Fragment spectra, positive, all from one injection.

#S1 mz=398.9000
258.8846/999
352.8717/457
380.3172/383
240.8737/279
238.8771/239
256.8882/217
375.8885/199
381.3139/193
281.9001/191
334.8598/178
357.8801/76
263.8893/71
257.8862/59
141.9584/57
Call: Reads as inorganic or metal-containing ion. Confidence 0.80. It comes off at 11.9 min.

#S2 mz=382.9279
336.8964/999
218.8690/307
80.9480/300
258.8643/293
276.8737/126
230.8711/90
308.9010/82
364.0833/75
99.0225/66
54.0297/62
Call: Reads as inorganic or metal-containing ion. Confidence 0.80. It comes off at 9.1 min.

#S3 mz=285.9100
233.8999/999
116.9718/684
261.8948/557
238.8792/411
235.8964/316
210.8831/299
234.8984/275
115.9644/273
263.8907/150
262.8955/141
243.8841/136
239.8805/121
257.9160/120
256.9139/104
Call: Reads as inorganic or metal-containing ion. Confidence 0.80. It comes off at 9.3 min.

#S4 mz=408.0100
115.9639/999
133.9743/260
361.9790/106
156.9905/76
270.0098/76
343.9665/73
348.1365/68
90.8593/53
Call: Reads as inorganic or metal-containing ion. Confidence 0.80. It comes off at 11.4 min.

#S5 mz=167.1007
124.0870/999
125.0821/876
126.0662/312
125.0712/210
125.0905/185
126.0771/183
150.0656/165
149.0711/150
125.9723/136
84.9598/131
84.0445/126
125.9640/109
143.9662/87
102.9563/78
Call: Ion C8H12N3O+, likely [M+H]+ of C8H11N3O; structure open. What was isolated is the M+1 isotope of that ion. Confidence 0.87. It comes off at 9.1 min.

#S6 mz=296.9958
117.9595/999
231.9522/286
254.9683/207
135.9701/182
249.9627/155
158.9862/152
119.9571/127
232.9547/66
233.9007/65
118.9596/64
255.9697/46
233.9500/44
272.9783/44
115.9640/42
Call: Reads as inorganic or metal-containing ion. Confidence 0.80. It comes off at 9.7 min.

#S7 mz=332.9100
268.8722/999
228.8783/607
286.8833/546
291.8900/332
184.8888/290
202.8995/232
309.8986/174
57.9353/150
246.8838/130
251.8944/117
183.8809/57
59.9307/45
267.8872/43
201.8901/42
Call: Reads as inorganic or metal-containing ion. Confidence 0.80. It comes off at 9.6 min.

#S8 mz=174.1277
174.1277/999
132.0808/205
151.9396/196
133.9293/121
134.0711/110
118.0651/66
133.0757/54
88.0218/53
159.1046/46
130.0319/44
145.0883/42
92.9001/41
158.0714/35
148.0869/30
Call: [M+H]+ of C12H15N; best candidate, uncertain: 2,2,4-Trimethyl-1,2-dihydroquinoline, CC1=CC(C)(C)Nc2ccccc21. It comes off at 8.9 min.

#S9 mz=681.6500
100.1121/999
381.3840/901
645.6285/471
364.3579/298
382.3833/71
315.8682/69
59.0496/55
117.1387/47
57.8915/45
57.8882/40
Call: Tentatively CCCCCCC(O)CCCCCCCCCCC(=O)NCCCCCCNC(=O)CCCCCCCCCCC(O)CCCCCC or a related isomer (C42H84N2O4, [M+H]+). Class: Fatty Acyls. Confidence 0.58. It comes off at 8.9 min.
Ranked candidates for C42H84N2O4 [M+H]+: CCCCCCC(O)CCCCCCCCCCC(=O)NCCCCCCNC(=O)CCCCCCCCCCC(O)CCCCCC, p=58%; other, p=42%
Assigned peaks: 645.6285 C42H81N2O2+ (2 H2O lost); 381.3840 C24H49N2O+; 364.3579 C24H46NO+; 117.1387 C6H17N2+; 100.1121 C6H14N+; 59.0496 C3H7O+

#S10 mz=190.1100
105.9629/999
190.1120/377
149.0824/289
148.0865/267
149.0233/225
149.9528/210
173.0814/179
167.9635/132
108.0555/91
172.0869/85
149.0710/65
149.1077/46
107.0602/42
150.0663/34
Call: No annotation. It comes off at 8.0 min.

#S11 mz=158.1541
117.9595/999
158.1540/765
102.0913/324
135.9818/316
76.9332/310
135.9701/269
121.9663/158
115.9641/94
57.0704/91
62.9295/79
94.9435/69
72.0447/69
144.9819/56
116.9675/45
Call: Ion C9H20NO+, likely [M+H]+ of C9H19NO; structure open. It comes off at 8.9 min.

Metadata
Acquired on: Q Exactive
Study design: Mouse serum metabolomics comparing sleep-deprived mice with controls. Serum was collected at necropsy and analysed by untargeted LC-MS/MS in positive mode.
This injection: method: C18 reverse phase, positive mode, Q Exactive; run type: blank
Study: ONR Primary - plasma
Tags: sleep, GNPS, plasma, metabolomics
